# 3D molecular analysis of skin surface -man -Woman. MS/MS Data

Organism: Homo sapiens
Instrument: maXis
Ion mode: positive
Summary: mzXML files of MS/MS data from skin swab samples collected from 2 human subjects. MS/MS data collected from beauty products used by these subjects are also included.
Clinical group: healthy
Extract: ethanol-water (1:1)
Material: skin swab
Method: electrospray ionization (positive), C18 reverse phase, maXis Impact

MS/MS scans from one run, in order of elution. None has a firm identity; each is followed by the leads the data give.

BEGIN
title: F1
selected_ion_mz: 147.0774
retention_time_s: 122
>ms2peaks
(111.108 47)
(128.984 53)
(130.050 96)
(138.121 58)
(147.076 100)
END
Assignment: Tentative composition C5H11N2O3+.

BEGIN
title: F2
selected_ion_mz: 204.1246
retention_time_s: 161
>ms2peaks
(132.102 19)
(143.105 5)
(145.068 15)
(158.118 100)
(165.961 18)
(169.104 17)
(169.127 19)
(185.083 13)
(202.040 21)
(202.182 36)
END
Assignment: Tentative composition C9H18NO4+. A better scan would help confirm this. Some main peaks are unassigned, so the spectrum may be mixed.

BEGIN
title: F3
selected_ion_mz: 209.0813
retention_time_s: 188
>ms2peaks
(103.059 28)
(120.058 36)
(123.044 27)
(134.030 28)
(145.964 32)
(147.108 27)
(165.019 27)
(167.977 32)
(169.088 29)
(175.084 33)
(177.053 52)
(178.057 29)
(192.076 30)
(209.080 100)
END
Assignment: Tentative composition C11H13O4+. Some main peaks are unassigned, so the spectrum may be mixed.

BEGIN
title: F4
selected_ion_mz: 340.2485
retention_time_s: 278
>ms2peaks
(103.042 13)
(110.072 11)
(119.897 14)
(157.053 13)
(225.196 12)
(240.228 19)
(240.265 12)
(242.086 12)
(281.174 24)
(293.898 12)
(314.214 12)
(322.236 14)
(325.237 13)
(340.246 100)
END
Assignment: Tentative composition C19H34NO4+.

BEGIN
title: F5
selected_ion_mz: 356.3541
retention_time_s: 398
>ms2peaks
(85.878 8)
(130.962 8)
(141.173 9)
(154.045 8)
(233.952 8)
(247.146 7)
(268.276 8)
(288.356 9)
(298.167 9)
(320.335 8)
(338.341 100) C22H44NO+
(339.346 22)
(354.315 11)
(356.351 10) C22H46NO2+ (precursor)
END
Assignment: Tentative composition C22H46NO2+. Estimated probability 0.83.

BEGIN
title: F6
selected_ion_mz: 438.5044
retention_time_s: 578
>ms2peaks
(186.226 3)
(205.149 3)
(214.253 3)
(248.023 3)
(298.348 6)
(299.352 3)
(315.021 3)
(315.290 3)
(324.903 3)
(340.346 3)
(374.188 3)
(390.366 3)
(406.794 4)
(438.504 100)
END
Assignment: Tentative composition C30H64N+.
